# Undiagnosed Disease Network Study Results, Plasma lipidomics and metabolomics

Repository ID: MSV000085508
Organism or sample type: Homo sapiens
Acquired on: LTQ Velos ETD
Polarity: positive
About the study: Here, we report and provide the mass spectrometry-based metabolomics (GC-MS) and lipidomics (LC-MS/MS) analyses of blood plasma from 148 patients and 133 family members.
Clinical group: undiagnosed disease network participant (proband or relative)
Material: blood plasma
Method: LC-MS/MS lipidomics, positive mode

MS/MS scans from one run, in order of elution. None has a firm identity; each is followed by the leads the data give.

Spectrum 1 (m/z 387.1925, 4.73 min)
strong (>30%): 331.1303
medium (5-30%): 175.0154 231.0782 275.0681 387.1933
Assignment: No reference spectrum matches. Ranked ion formulas (unconfirmed): C19H32O6P+ (score 0.55, explains 100%). Neutral losses: C4H8 to 331.1303.

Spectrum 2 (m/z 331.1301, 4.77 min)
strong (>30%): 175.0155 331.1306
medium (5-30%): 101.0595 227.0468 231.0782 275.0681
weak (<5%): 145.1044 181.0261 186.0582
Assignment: Ion formula probably C15H24O6P+. Confidence 0.50.
Structure candidates for C15H23O6P [M+H]+, most likely first: CCCCOP(=O)(OCC1(CO)COC1)Oc1ccccc1 (in silico) 15%; something else 85%

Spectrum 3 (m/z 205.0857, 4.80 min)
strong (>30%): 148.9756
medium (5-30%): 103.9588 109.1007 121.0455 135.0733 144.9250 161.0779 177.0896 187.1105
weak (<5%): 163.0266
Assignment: Ion formula probably C12H13O3+. This scan alone may not settle the call. Some main peaks are unassigned, so the spectrum may be mixed.

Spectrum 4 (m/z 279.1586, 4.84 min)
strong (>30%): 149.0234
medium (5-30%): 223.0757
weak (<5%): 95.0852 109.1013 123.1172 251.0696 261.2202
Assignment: [M+H]+ of C16H22O4; a weak lead is Dibutyl phthalate, CCCCOC(=O)c1ccccc1C(=O)OCCCC or something close to it. Likely class: Benzene and substituted derivatives. Confidence 0.51.
Structure candidates for C16H22O4 [M+H]+, most likely first: Dibutyl phthalate, CCCCOC(=O)c1ccccc1C(=O)OCCCC 51%; Diisobutyl phthalate, CC(C)COC(=O)c1ccccc1C(=O)OCC(C)C 7%; MEHP, CCCCC(CC)COC(=O)c1ccccc1C(=O)O 5%; something else 37%

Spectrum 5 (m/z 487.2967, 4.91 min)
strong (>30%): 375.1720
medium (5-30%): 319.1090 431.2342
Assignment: Tentatively CC(C)(C)c1cc2c(c(C(C)(C)C)c1)OP(=O)(O)Oc1c(cc(C(C)(C)C)cc1C(C)(C)C)C2 (C29H43O4P, [M+H]+). Confidence 0.54.
Structure candidates for C29H43O4P [M+H]+, most likely first: CC(C)(C)c1cc2c(c(C(C)(C)C)c1)OP(=O)(O)Oc1c(cc(C(C)(C)C)cc1C(C)(C)C)C2 54%; CC(C)(C)c1ccc2c(C(C)(C)C)c1Cc1c(C(C)(C)C)ccc(c1C(C)(C)C)OP(=O)(O)O2 4%; COP1(=O)Oc2c(cc(C(C)(C)C)cc2C(C)(C)C)-c2cc(C(C)(C)C)cc(C(C)(C)C)c2O1 4%; CC(C)(C)c1cc2c(c(C(C)(C)C)c1)Cc1c(cc(C(C)(C)C)cc1C(C)(C)C)OP(=O)(O)O2 4%; something else 34%

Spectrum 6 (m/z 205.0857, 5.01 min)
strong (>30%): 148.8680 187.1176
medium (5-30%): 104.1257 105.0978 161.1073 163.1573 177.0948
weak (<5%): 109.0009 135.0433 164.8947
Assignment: Ion formula probably C12H13O3+. This scan alone may not settle the call. Some main peaks are unassigned, so the spectrum may be mixed.

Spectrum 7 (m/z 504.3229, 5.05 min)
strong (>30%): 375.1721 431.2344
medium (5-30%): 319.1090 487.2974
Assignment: Ion formula probably C29H47NO4P+. Confidence 0.59.
Structure candidates for C29H43O4P [M+NH4]+, most likely first: CC(C)(C)c1cc2c(c(C(C)(C)C)c1)OP(=O)(O)Oc1c(cc(C(C)(C)C)cc1C(C)(C)C)C2 47%; something else 53%

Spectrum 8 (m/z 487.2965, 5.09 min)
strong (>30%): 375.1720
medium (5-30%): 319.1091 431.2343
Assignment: Tentatively CC(C)(C)c1cc2c(c(C(C)(C)C)c1)OP(=O)(O)Oc1c(cc(C(C)(C)C)cc1C(C)(C)C)C2 (C29H43O4P, [M+H]+). Likely class: Organic phosphoric acids and derivatives. Confidence 0.53.
Structure candidates for C29H43O4P [M+H]+, most likely first: CC(C)(C)c1cc2c(c(C(C)(C)C)c1)OP(=O)(O)Oc1c(cc(C(C)(C)C)cc1C(C)(C)C)C2 53%; CC(C)(C)c1ccc2c(C(C)(C)C)c1Cc1c(C(C)(C)C)ccc(c1C(C)(C)C)OP(=O)(O)O2 4%; COP1(=O)Oc2c(cc(C(C)(C)C)cc2C(C)(C)C)-c2cc(C(C)(C)C)cc(C(C)(C)C)c2O1 4%; CC(C)(C)c1cc2c(c(C(C)(C)C)c1)Cc1c(cc(C(C)(C)C)cc1C(C)(C)C)OP(=O)(O)O2 4%; something else 35%

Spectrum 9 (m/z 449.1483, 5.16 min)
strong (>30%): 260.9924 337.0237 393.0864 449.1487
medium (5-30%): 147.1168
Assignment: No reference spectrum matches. Ranked ion formulas (unconfirmed): C19H31O8P2+ (score 0.41, explains 100%); C24H27NaO5P+ (score 0.09, explains 100%). Neutral losses: C4H8 to 393.0864. Small ions: 147.1168 C11H15+.

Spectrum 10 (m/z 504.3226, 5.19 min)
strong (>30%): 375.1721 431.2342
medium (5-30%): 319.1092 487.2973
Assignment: Ion formula probably C29H47NO4P+. Confidence 0.59.
Structure candidates for C29H43O4P [M+NH4]+, most likely first: CC(C)(C)c1cc2c(c(C(C)(C)C)c1)OP(=O)(O)Oc1c(cc(C(C)(C)C)cc1C(C)(C)C)C2 47%; something else 53%

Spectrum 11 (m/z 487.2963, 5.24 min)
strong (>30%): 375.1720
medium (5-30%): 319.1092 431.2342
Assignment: Tentatively CC(C)(C)c1cc2c(c(C(C)(C)C)c1)OP(=O)(O)Oc1c(cc(C(C)(C)C)cc1C(C)(C)C)C2 (C29H43O4P, [M+H]+). Confidence 0.54.
Structure candidates for C29H43O4P [M+H]+, most likely first: CC(C)(C)c1cc2c(c(C(C)(C)C)c1)OP(=O)(O)Oc1c(cc(C(C)(C)C)cc1C(C)(C)C)C2 54%; CC(C)(C)c1ccc2c(C(C)(C)C)c1Cc1c(C(C)(C)C)ccc(c1C(C)(C)C)OP(=O)(O)O2 4%; COP1(=O)Oc2c(cc(C(C)(C)C)cc2C(C)(C)C)-c2cc(C(C)(C)C)cc(C(C)(C)C)c2O1 4%; CC(C)(C)c1cc2c(c(C(C)(C)C)c1)Cc1c(cc(C(C)(C)C)cc1C(C)(C)C)OP(=O)(O)O2 4%; something else 34%

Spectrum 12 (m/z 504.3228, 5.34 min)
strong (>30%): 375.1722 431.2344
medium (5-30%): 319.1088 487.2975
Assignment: Ion formula probably C29H47NO4P+. Confidence 0.59.
Structure candidates for C29H43O4P [M+NH4]+, most likely first: CC(C)(C)c1cc2c(c(C(C)(C)C)c1)OP(=O)(O)Oc1c(cc(C(C)(C)C)cc1C(C)(C)C)C2 47%; something else 53%

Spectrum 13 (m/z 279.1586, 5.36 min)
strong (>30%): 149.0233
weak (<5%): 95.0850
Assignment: [M+H]+ of C16H22O4; a weak lead is Dibutyl phthalate, CCCCOC(=O)c1ccccc1C(=O)OCCCC or something close to it. Likely class: Benzene and substituted derivatives. Confidence 0.52.
Structure candidates for C16H22O4 [M+H]+, most likely first: Dibutyl phthalate, CCCCOC(=O)c1ccccc1C(=O)OCCCC 52%; Diisobutyl phthalate, CC(C)COC(=O)c1ccccc1C(=O)OCC(C)C 7%; MEHP, CCCCC(CC)COC(=O)c1ccccc1C(=O)O 5%; something else 36%

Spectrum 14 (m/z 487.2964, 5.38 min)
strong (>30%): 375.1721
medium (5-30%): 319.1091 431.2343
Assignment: Tentatively CC(C)(C)c1cc2c(c(C(C)(C)C)c1)OP(=O)(O)Oc1c(cc(C(C)(C)C)cc1C(C)(C)C)C2 (C29H43O4P, [M+H]+). Likely class: Organic phosphoric acids and derivatives. Confidence 0.54.
Structure candidates for C29H43O4P [M+H]+, most likely first: CC(C)(C)c1cc2c(c(C(C)(C)C)c1)OP(=O)(O)Oc1c(cc(C(C)(C)C)cc1C(C)(C)C)C2 54%; CC(C)(C)c1ccc2c(C(C)(C)C)c1Cc1c(C(C)(C)C)ccc(c1C(C)(C)C)OP(=O)(O)O2 4%; COP1(=O)Oc2c(cc(C(C)(C)C)cc2C(C)(C)C)-c2cc(C(C)(C)C)cc(C(C)(C)C)c2O1 4%; CC(C)(C)c1cc2c(c(C(C)(C)C)c1)Cc1c(cc(C(C)(C)C)cc1C(C)(C)C)OP(=O)(O)O2 4%; something else 34%

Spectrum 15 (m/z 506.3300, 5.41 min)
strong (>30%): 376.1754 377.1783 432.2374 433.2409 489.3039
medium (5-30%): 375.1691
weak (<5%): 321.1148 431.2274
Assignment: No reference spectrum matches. No formula scored well. Neutral losses: NH3 to 489.3039.

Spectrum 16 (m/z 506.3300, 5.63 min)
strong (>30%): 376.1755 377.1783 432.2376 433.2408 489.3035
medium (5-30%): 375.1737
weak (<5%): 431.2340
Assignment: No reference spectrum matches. No formula scored well. Neutral losses: NH3 to 489.3035.

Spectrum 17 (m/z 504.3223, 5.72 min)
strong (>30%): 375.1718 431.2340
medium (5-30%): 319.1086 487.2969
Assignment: Ion formula probably C29H47NO4P+. Confidence 0.59.
Structure candidates for C29H43O4P [M+NH4]+, most likely first: CC(C)(C)c1cc2c(c(C(C)(C)C)c1)OP(=O)(O)Oc1c(cc(C(C)(C)C)cc1C(C)(C)C)C2 47%; something else 53%

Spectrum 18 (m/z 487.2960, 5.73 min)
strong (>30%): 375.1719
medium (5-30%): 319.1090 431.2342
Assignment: Tentatively CC(C)(C)c1cc2c(c(C(C)(C)C)c1)OP(=O)(O)Oc1c(cc(C(C)(C)C)cc1C(C)(C)C)C2 (C29H43O4P, [M+H]+). Likely class: Organic phosphoric acids and derivatives. Confidence 0.53.
Structure candidates for C29H43O4P [M+H]+, most likely first: CC(C)(C)c1cc2c(c(C(C)(C)C)c1)OP(=O)(O)Oc1c(cc(C(C)(C)C)cc1C(C)(C)C)C2 53%; CC(C)(C)c1ccc2c(C(C)(C)C)c1Cc1c(C(C)(C)C)ccc(c1C(C)(C)C)OP(=O)(O)O2 4%; COP1(=O)Oc2c(cc(C(C)(C)C)cc2C(C)(C)C)-c2cc(C(C)(C)C)cc(C(C)(C)C)c2O1 4%; CC(C)(C)c1cc2c(c(C(C)(C)C)c1)Cc1c(cc(C(C)(C)C)cc1C(C)(C)C)OP(=O)(O)O2 4%; something else 35%

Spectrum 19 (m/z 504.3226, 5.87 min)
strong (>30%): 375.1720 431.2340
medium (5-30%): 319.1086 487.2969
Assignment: Ion formula probably C29H47NO4P+. Confidence 0.59.
Structure candidates for C29H43O4P [M+NH4]+, most likely first: CC(C)(C)c1cc2c(c(C(C)(C)C)c1)OP(=O)(O)Oc1c(cc(C(C)(C)C)cc1C(C)(C)C)C2 47%; something else 53%

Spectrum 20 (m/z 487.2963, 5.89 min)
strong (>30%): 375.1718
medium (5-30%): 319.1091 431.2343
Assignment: Tentatively CC(C)(C)c1cc2c(c(C(C)(C)C)c1)OP(=O)(O)Oc1c(cc(C(C)(C)C)cc1C(C)(C)C)C2 (C29H43O4P, [M+H]+). Likely class: Organic phosphoric acids and derivatives. Confidence 0.53.
Structure candidates for C29H43O4P [M+H]+, most likely first: CC(C)(C)c1cc2c(c(C(C)(C)C)c1)OP(=O)(O)Oc1c(cc(C(C)(C)C)cc1C(C)(C)C)C2 53%; CC(C)(C)c1ccc2c(C(C)(C)C)c1Cc1c(C(C)(C)C)ccc(c1C(C)(C)C)OP(=O)(O)O2 4%; COP1(=O)Oc2c(cc(C(C)(C)C)cc2C(C)(C)C)-c2cc(C(C)(C)C)cc(C(C)(C)C)c2O1 4%; CC(C)(C)c1cc2c(c(C(C)(C)C)c1)Cc1c(cc(C(C)(C)C)cc1C(C)(C)C)OP(=O)(O)O2 4%; something else 35%

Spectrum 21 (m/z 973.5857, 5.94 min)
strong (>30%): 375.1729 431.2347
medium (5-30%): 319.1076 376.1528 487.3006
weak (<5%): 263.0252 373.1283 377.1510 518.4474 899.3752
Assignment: Ion formula probably C58H87O8P2+. Confidence 0.83.
Structure candidates for C29H43O4P [2M+H]+, most likely first: CC(C)(C)c1cc2c(c(C(C)(C)C)c1)OP(=O)(O)Oc1c(cc(C(C)(C)C)cc1C(C)(C)C)C2 30%; something else 70%

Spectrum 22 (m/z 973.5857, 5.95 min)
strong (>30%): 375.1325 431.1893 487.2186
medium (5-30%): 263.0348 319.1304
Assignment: Ion formula probably C58H87O8P2+. This scan alone may not settle the call. Confidence 0.82.
Structure candidates for C29H43O4P [2M+H]+, most likely first: CC(C)(C)c1cc2c(c(C(C)(C)C)c1)OP(=O)(O)Oc1c(cc(C(C)(C)C)cc1C(C)(C)C)C2 30%; something else 70%

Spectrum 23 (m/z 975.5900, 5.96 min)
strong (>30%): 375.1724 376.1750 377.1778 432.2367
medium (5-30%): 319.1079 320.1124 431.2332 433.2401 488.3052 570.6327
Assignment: Ion formula probably C58H87O8P2+. What was isolated is the M+2 isotope of that ion. Confidence 0.70.

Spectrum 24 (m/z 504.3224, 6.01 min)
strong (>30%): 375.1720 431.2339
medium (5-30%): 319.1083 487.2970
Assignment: Ion formula probably C29H47NO4P+. Confidence 0.59.
Structure candidates for C29H43O4P [M+NH4]+, most likely first: CC(C)(C)c1cc2c(c(C(C)(C)C)c1)OP(=O)(O)Oc1c(cc(C(C)(C)C)cc1C(C)(C)C)C2 47%; something else 53%

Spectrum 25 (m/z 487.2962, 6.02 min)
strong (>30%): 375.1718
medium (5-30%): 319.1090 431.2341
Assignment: Tentatively CC(C)(C)c1cc2c(c(C(C)(C)C)c1)OP(=O)(O)Oc1c(cc(C(C)(C)C)cc1C(C)(C)C)C2 (C29H43O4P, [M+H]+). Likely class: Organic phosphoric acids and derivatives. Confidence 0.54.
Structure candidates for C29H43O4P [M+H]+, most likely first: CC(C)(C)c1cc2c(c(C(C)(C)C)c1)OP(=O)(O)Oc1c(cc(C(C)(C)C)cc1C(C)(C)C)C2 54%; CC(C)(C)c1ccc2c(C(C)(C)C)c1Cc1c(C(C)(C)C)ccc(c1C(C)(C)C)OP(=O)(O)O2 4%; COP1(=O)Oc2c(cc(C(C)(C)C)cc2C(C)(C)C)-c2cc(C(C)(C)C)cc(C(C)(C)C)c2O1 4%; CC(C)(C)c1cc2c(c(C(C)(C)C)c1)Cc1c(cc(C(C)(C)C)cc1C(C)(C)C)OP(=O)(O)O2 4%; something else 34%

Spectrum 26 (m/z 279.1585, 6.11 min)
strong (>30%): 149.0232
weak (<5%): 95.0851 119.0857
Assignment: [M+H]+ of C16H22O4; a weak lead is Dibutyl phthalate, CCCCOC(=O)c1ccccc1C(=O)OCCCC or something close to it. Confidence 0.52.
Structure candidates for C16H22O4 [M+H]+, most likely first: Dibutyl phthalate, CCCCOC(=O)c1ccccc1C(=O)OCCCC 52%; Diisobutyl phthalate, CC(C)COC(=O)c1ccccc1C(=O)OCC(C)C 7%; MEHP, CCCCC(CC)COC(=O)c1ccccc1C(=O)O 5%; something else 36%

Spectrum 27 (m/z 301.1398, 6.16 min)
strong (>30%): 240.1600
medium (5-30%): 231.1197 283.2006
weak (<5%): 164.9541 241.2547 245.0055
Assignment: Composition C16H22NaO4+; not identified further. This ion alone may not settle the call.

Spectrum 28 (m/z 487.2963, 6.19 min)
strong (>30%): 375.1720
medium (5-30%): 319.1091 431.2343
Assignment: Tentatively CC(C)(C)c1cc2c(c(C(C)(C)C)c1)OP(=O)(O)Oc1c(cc(C(C)(C)C)cc1C(C)(C)C)C2 (C29H43O4P, [M+H]+). Likely class: Organic phosphoric acids and derivatives. Confidence 0.54.
Structure candidates for C29H43O4P [M+H]+, most likely first: CC(C)(C)c1cc2c(c(C(C)(C)C)c1)OP(=O)(O)Oc1c(cc(C(C)(C)C)cc1C(C)(C)C)C2 54%; CC(C)(C)c1ccc2c(C(C)(C)C)c1Cc1c(C(C)(C)C)ccc(c1C(C)(C)C)OP(=O)(O)O2 4%; COP1(=O)Oc2c(cc(C(C)(C)C)cc2C(C)(C)C)-c2cc(C(C)(C)C)cc(C(C)(C)C)c2O1 4%; CC(C)(C)c1cc2c(c(C(C)(C)C)c1)Cc1c(cc(C(C)(C)C)cc1C(C)(C)C)OP(=O)(O)O2 4%; something else 34%

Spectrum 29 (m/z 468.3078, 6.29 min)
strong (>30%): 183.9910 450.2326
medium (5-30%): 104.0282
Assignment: Ion formula probably C22H47NO7P+. This scan alone may not settle the call. Some main peaks are unassigned, so the spectrum may be mixed.

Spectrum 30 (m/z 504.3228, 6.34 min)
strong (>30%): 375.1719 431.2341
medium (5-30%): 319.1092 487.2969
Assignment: Ion formula probably C29H47NO4P+. Confidence 0.59.
Structure candidates for C29H43O4P [M+NH4]+, most likely first: CC(C)(C)c1cc2c(c(C(C)(C)C)c1)OP(=O)(O)Oc1c(cc(C(C)(C)C)cc1C(C)(C)C)C2 47%; something else 53%

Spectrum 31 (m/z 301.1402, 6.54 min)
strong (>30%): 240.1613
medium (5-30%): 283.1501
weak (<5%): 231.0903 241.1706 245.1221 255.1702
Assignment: Composition C16H22NaO4+; not identified further. This ion alone may not settle the call.

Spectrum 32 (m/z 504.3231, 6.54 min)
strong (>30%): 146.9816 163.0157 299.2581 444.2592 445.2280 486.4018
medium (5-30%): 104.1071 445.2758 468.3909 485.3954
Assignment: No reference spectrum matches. No formula scored well. Small ions: 104.1071 C5H14NO+.

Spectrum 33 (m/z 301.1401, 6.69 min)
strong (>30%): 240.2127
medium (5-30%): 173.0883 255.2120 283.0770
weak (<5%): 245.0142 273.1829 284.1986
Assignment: Composition C16H22NaO4+; not identified further. This ion alone may not settle the call. Some main peaks are unassigned, so the spectrum may be mixed.

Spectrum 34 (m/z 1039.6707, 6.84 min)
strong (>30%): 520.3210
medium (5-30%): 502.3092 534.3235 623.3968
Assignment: Ion formula probably C52H101N2O14P2+. This scan alone may not settle the call. Some main peaks are unassigned, so the spectrum may be mixed.
